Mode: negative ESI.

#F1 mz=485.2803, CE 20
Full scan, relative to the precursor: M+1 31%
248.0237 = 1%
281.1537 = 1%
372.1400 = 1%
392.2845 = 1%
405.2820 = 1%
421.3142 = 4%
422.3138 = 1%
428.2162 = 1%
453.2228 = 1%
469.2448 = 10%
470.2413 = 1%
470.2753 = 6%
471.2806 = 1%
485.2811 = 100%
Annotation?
Tentative composition C29H42O4P-. This scan alone may not settle the call. RT = 107 s

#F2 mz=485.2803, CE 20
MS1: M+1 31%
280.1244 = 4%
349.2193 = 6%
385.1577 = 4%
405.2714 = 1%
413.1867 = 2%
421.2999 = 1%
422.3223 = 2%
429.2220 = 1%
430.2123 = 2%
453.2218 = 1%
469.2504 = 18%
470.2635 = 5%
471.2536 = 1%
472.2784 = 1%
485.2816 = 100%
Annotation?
[M-H]- of C29H43O4P; best candidate, uncertain: CC(C)(C)c1cc2c(c(C(C)(C)C)c1)OP(=O)(O)Oc1c(cc(C(C)(C)C)cc1C(C)(C)C)C2. This scan alone may not settle the call. Estimated probability 0.58. RT = 107 s.
Structure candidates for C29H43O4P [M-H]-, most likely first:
- CC(C)(C)c1cc2c(c(C(C)(C)C)c1)OP(=O)(O)Oc1c(cc(C(C)(C)C)cc1C(C)(C)C)C2: 0.58
- not listed: 0.42

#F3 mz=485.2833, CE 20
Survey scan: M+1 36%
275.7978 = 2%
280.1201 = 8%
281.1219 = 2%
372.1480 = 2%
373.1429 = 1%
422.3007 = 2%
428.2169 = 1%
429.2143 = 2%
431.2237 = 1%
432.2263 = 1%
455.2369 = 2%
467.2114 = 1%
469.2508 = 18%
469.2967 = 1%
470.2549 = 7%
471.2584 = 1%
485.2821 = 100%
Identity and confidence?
[M-H]- of C29H43O4P; best candidate, uncertain: CC(C)(C)c1cc2c(c(C(C)(C)C)c1)OP(=O)(O)Oc1c(cc(C(C)(C)C)cc1C(C)(C)C)C2. This scan alone may not settle the call. Estimated probability 0.58. RT = 107 s.
Structure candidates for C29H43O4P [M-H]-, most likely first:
- CC(C)(C)c1cc2c(c(C(C)(C)C)c1)OP(=O)(O)Oc1c(cc(C(C)(C)C)cc1C(C)(C)C)C2: 0.58
- not listed: 0.42

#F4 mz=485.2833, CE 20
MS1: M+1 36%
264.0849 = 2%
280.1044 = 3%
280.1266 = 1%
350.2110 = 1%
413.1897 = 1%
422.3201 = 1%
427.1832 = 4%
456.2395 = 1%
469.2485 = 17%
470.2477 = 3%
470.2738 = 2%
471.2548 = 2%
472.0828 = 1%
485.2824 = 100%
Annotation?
[M-H]- of C29H43O4P; best candidate, uncertain: CC(C)(C)c1cc2c(c(C(C)(C)C)c1)OP(=O)(O)Oc1c(cc(C(C)(C)C)cc1C(C)(C)C)C2. This scan alone may not settle the call. Estimated probability 0.58. RT = 107 s.
Structure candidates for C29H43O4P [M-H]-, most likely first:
- CC(C)(C)c1cc2c(c(C(C)(C)C)c1)OP(=O)(O)Oc1c(cc(C(C)(C)C)cc1C(C)(C)C)C2: 0.58
- not listed: 0.42

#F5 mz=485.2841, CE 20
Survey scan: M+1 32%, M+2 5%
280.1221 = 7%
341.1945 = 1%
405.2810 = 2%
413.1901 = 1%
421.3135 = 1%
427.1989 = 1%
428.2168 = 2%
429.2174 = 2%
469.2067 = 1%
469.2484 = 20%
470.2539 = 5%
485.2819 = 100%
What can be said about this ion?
[M-H]- of C29H43O4P; best candidate, uncertain: CC(C)(C)c1cc2c(c(C(C)(C)C)c1)OP(=O)(O)Oc1c(cc(C(C)(C)C)cc1C(C)(C)C)C2. This scan alone may not settle the call. Estimated probability 0.58. RT = 108 s.
Structure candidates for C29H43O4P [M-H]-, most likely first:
- CC(C)(C)c1cc2c(c(C(C)(C)C)c1)OP(=O)(O)Oc1c(cc(C(C)(C)C)cc1C(C)(C)C)C2: 0.58
- not listed: 0.42

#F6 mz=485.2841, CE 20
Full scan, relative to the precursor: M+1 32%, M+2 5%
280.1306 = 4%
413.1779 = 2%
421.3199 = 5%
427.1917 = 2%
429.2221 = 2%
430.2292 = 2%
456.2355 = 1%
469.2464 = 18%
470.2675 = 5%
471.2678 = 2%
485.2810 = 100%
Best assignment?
Tentative composition C29H42O4P-. This scan alone may not settle the call. RT = 108 s

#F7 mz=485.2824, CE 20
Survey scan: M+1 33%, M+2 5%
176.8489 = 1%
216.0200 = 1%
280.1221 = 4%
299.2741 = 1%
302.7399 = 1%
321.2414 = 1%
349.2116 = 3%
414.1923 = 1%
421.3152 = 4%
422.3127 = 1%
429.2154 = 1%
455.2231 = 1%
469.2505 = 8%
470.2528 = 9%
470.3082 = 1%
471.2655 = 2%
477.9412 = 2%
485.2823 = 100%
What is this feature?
Tentative composition C29H42O4P-. This scan alone may not settle the call. RT = 108 s

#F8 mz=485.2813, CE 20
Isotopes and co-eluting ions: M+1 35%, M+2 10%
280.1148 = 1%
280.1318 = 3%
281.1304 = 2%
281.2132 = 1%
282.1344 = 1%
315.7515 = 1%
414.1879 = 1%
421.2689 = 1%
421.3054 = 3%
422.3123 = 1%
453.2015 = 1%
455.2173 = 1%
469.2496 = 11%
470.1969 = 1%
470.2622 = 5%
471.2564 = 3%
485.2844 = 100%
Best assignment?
Tentative composition C29H42O4P-. This scan alone may not settle the call. RT = 109 s

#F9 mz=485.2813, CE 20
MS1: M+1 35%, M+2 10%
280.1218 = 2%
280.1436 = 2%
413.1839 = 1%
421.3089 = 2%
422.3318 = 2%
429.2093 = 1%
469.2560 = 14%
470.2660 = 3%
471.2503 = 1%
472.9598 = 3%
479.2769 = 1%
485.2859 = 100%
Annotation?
Tentative composition C29H42O4P-. This scan alone may not settle the call. RT = 109 s

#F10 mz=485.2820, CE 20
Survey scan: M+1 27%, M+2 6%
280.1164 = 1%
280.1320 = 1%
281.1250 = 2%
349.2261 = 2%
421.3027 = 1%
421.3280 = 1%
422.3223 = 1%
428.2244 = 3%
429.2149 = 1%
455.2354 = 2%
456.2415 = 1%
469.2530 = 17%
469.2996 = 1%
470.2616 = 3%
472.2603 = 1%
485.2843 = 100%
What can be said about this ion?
[M-H]- of C29H43O4P; best candidate, uncertain: CC(C)(C)c1cc2c(c(C(C)(C)C)c1)OP(=O)(O)Oc1c(cc(C(C)(C)C)cc1C(C)(C)C)C2. This scan alone may not settle the call. Estimated probability 0.58. RT = 109 s.
Structure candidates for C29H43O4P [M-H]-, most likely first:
- CC(C)(C)c1cc2c(c(C(C)(C)C)c1)OP(=O)(O)Oc1c(cc(C(C)(C)C)cc1C(C)(C)C)C2: 0.58
- not listed: 0.42

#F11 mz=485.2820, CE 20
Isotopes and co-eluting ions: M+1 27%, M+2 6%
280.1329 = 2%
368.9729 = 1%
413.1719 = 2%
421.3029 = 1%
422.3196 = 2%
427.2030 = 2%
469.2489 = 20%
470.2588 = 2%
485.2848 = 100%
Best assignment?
[M-H]- of C29H43O4P; best candidate, uncertain: CC(C)(C)c1cc2c(c(C(C)(C)C)c1)OP(=O)(O)Oc1c(cc(C(C)(C)C)cc1C(C)(C)C)C2. This scan alone may not settle the call. Estimated probability 0.58. RT = 110 s.
Structure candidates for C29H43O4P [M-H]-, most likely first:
- CC(C)(C)c1cc2c(c(C(C)(C)C)c1)OP(=O)(O)Oc1c(cc(C(C)(C)C)cc1C(C)(C)C)C2: 0.58
- not listed: 0.42

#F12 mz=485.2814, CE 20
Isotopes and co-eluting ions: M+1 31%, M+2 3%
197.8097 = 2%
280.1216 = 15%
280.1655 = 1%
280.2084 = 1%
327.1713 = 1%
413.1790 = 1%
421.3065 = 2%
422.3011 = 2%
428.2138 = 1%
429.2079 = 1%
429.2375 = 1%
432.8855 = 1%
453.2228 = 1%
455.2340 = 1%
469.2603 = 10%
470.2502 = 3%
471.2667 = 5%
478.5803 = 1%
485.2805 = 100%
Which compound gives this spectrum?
[M-H]- of C29H43O4P; best candidate, uncertain: CC(C)(C)c1cc2c(c(C(C)(C)C)c1)OP(=O)(O)Oc1c(cc(C(C)(C)C)cc1C(C)(C)C)C2. This scan alone may not settle the call. Estimated probability 0.58. RT = 110 s.
Structure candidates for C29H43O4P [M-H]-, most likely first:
- CC(C)(C)c1cc2c(c(C(C)(C)C)c1)OP(=O)(O)Oc1c(cc(C(C)(C)C)cc1C(C)(C)C)C2: 0.58
- not listed: 0.42

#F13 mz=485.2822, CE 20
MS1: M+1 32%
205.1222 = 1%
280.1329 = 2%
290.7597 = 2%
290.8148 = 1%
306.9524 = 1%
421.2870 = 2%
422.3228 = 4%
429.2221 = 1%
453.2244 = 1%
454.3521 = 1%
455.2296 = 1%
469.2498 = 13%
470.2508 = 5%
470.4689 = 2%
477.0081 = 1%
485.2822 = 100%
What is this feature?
Tentative composition C29H42O4P-. This scan alone may not settle the call. RT = 110 s

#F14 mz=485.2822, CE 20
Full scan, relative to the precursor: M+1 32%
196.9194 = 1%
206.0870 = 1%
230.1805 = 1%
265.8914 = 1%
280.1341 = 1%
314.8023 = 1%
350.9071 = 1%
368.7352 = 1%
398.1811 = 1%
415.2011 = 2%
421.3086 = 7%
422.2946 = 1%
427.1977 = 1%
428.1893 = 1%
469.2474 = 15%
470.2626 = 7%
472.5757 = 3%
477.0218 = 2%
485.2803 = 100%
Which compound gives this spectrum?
Tentative composition C29H42O4P-. This scan alone may not settle the call. RT = 111 s

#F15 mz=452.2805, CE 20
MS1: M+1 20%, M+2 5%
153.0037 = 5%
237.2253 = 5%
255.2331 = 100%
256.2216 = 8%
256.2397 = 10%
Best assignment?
Probably LPE 16:0, C21H44NO7P, as [M-H]-. Estimated probability 0.76. RT = 116 s

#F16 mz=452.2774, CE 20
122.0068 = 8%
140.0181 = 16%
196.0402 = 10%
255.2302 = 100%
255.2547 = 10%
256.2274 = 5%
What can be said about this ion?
Tentative composition C21H43NO7P-. This scan alone may not settle the call. RT = 116 s

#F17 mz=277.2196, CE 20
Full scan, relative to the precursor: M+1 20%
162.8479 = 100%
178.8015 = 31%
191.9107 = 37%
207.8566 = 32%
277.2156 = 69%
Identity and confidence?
Tentative composition C18H29O2-. This scan alone may not settle the call. Much of the strong signal is not assigned to this ion. RT = 142 s

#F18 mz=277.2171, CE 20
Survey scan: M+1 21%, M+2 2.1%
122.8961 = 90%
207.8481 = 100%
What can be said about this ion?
Tentative composition C18H29O2-. This scan alone may not settle the call. RT = 144 s

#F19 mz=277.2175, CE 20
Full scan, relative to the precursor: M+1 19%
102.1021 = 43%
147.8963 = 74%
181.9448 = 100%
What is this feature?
Tentative composition C18H29O2-. Much of the strong signal is not assigned to this ion. RT = 145 s

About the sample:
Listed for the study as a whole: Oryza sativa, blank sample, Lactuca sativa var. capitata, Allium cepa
MS platform: Waters Xevo G2 Q-Tof
Sample: tissue: fruit storage parenchyma(fruit flesh); organism: Musa x paradisiaca
Data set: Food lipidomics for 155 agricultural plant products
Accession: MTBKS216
